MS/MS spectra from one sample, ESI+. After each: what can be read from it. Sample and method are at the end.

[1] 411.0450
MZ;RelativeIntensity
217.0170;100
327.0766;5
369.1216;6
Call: Reads as inorganic or metal-containing ion. A better scan would help confirm this. Confidence 0.77. Observed at 23.1 min.

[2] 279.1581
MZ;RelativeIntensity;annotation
93.0695;7;C7H9+ (loss of C9H14O4)
95.0852;33;C7H11+ (loss of C9H12O4)
107.0846;12;C8H11+ (loss of C8H12O4)
109.1008;26;C8H13+ (loss of C8H10O4)
111.1175;8;
121.1010;19;C9H13+ (loss of C7H10O4)
123.0799;12;C8H11O+ (loss of C8H12O3)
123.1162;18;C9H15+ (loss of C7H8O4)
135.1164;12;C10H15+ (loss of C6H8O4)
137.0952;12;C9H13O+ (loss of C7H10O3)
137.1316;12;C10H17+ (loss of C6H6O4)
149.0226;100;C8H5O3+ (loss of C8H18O)
149.1309;12;
159.1167;8;C12H15+ (loss of C4H8O4)
161.1305;8;
163.1465;10;
165.1238;7;
173.1300;8;
201.0451;41;
219.0565;22;
243.2079;7;
261.2181;20;
Call: Ion C16H23O4+, likely [M+H]+ of C16H22O4; structure open. Class: Benzene and substituted derivatives. Confidence 0.98. Observed at 23.4 min.
Ranked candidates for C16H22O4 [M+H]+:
  Dibutyl phthalate, CCCCOC(=O)c1ccccc1C(=O)OCCCC, p=30%
  Diisobutyl phthalate, CC(C)COC(=O)c1ccccc1C(=O)OCC(C)C, p=7%
  not listed, p=63%

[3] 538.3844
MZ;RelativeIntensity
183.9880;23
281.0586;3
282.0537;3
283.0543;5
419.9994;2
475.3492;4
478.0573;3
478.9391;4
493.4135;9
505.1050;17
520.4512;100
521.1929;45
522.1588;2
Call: Ion formula probably C27H57NO7P+. Much of the strong signal is not assigned to this ion. Observed at 23.6 min.

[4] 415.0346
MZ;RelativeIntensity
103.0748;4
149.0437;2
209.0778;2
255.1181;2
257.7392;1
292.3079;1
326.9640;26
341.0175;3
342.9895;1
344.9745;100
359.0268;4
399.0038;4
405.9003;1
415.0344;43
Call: Reads as inorganic or metal-containing ion. Confidence 0.80. Observed at 23.6 min.

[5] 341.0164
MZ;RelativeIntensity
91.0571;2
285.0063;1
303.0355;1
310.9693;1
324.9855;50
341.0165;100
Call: Candidate ion formulas, none certain: C14H14ClN2O2S2+ 0.35; C10H13O11S+ 0.08. Observed at 23.7 min.

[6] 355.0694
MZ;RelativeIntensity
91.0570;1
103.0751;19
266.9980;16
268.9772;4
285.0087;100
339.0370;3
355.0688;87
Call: Reads as siloxane background ion. Confidence 0.95. Observed at 23.9 min.

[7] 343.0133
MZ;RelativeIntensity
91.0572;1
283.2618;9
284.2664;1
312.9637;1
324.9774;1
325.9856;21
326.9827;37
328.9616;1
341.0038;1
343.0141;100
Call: Candidate ion formulas, none certain: C13H12ClN2O5S+ 0.37; C16H9Cl2N4O+ 0.37. Observed at 24.0 min.

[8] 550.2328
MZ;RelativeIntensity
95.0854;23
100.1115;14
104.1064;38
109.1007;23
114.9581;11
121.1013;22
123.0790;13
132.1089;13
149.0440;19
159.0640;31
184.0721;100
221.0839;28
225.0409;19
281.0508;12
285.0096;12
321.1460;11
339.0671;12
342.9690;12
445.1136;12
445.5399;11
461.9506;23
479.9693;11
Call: By mass alone: 121.1013 C9H13+, 109.1007 C8H13+, 104.1064 C5H14NO+, 100.1115 C6H14N+, 95.0854 C7H11+. Commonly read as 104.1064 (choline), though other structures fit. Observed at 24.1 min.

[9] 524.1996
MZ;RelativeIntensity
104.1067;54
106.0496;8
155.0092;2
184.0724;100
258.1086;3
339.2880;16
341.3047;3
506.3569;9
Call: By mass alone: 106.0496 C3H8NO3+, 104.1067 C5H14NO+. Commonly read as 104.1067 (choline), though other structures fit. Observed at 24.3 min.

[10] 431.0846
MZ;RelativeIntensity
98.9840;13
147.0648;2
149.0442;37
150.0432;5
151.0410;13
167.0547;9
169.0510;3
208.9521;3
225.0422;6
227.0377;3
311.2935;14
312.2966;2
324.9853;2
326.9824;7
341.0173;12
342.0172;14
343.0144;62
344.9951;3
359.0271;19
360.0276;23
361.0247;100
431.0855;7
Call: Reads as metal adduct ion. Confidence 0.54. Observed at 24.3 min.

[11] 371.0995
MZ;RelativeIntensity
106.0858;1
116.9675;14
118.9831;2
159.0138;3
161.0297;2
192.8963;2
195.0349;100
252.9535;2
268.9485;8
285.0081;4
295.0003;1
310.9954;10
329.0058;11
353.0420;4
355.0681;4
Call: Reads as siloxane background ion. A better scan would help confirm this. Confidence 0.93. Observed at 24.5 min.

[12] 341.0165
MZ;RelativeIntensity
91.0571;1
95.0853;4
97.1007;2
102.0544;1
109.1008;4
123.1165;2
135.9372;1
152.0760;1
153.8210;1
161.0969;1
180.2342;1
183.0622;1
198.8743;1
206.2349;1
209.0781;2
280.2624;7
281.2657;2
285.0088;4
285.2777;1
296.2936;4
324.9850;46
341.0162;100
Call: Candidate ion formulas, none certain: C14H14ClN2O2S2+ 0.15. By mass alone: 109.1008 C8H13+, 95.0853 C7H11+. Observed at 24.7 min.

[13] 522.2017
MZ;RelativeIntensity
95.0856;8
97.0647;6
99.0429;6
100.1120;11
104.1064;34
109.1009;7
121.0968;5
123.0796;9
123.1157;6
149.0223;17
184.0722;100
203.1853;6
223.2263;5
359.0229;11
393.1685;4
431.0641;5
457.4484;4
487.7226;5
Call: By mass alone: 123.1157 C9H15+, 109.1009 C8H13+, 104.1064 C5H14NO+, 100.1120 C6H14N+, 97.0647 C6H9O+, 95.0856 C7H11+. Commonly read as 104.1064 (choline), though other structures fit. Observed at 24.8 min.

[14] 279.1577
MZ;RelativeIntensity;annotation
95.0851;14;C7H11+ (loss of C9H12O4)
109.1006;16;C8H13+ (loss of C8H10O4)
111.0810;7;C7H11O+ (loss of C9H12O3)
115.8886;6;
121.1005;18;C9H13+ (loss of C7H10O4)
123.1159;11;C9H15+ (loss of C7H8O4)
135.1163;9;C10H15+ (loss of C6H8O4)
137.0956;9;C9H13O+ (loss of C7H10O3)
139.1416;5;
140.8409;5;
149.0227;100;C8H5O3+ (loss of C8H18O)
149.0948;9;C10H13O+ (loss of C6H10O3)
159.1155;6;C12H15+ (loss of C4H8O4)
165.1290;5;
185.1514;6;
201.0448;11;
219.0572;6;
221.1502;11;
223.0558;5;
243.2071;7;
259.3172;7;
Call: Ion C16H23O4+, likely [M+H]+ of C16H22O4; structure open. Class: Benzene and substituted derivatives. Confidence 0.87. Observed at 24.9 min.
Ranked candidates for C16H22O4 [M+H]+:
  Dibutyl phthalate, CCCCOC(=O)c1ccccc1C(=O)OCCCC, p=9%
  Octyl hydrogen phthalate, CCCCCCCCOC(=O)c1ccccc1C(=O)O, p=3%
  Diisobutyl phthalate, CC(C)COC(=O)c1ccccc1C(=O)OCC(C)C, p=3%
  not listed, p=85%

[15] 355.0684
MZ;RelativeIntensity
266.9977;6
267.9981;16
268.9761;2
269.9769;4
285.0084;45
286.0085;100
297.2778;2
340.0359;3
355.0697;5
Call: Reads as siloxane background ion. A better scan would help confirm this. Confidence 0.93. Observed at 25.0 min.

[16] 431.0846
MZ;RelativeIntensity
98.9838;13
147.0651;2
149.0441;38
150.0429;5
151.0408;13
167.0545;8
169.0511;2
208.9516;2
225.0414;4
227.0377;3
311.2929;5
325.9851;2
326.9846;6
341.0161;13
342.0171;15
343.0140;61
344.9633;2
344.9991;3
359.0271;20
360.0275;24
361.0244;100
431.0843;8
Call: Reads as metal adduct ion. Confidence 0.54. Observed at 25.4 min.

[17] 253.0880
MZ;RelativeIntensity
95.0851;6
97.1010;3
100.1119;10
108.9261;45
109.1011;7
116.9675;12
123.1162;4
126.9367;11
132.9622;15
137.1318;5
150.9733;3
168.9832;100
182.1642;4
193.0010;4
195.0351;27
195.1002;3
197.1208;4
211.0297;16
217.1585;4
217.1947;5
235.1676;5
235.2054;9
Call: By mass alone: 109.1011 C8H13+, 95.0851 C7H11+. Observed at 25.6 min.

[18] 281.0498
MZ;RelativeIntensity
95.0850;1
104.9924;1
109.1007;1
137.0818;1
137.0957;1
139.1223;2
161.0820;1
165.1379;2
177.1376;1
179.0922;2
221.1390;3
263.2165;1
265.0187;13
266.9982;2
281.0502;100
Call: No annotation. Observed at 25.6 min.

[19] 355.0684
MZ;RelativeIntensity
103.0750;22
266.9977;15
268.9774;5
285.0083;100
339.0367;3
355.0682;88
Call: Reads as siloxane background ion. Confidence 0.95. Observed at 25.7 min.

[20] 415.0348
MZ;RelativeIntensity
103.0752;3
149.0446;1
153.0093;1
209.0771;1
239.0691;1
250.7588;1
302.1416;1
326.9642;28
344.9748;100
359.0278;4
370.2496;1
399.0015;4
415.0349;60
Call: Reads as inorganic or metal-containing ion. Confidence 0.80. Observed at 25.8 min.

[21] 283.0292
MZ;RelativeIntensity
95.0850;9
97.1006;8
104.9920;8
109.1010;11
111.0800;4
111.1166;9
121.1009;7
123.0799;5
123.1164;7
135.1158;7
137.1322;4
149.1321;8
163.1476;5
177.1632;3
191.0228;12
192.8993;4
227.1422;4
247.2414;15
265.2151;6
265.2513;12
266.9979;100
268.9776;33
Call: Unassigned. Observed at 26.2 min.

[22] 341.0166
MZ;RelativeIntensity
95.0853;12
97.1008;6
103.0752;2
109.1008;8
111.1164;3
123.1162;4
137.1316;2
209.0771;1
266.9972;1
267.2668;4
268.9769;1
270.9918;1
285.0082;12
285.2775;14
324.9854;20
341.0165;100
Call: By mass alone: 137.1316 C10H17+, 123.1162 C9H15+, 111.1164 C8H15+, 109.1008 C8H13+, 103.0752 C5H11O2+, 97.1008 C7H13+, 95.0853 C7H11+. Observed at 26.3 min.

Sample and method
Source: Mus musculus
Acquired on: LTQ Orbitrap Velos Pro
This injection: time: 2 days; method: lipidomics LC-MS/MS positive mode, LTQ Orbitrap Velos Pro; material: lung
Study: Mouse lung lipidomics response to a wild type infectious clone of H7N9 Influenza virus and mutants
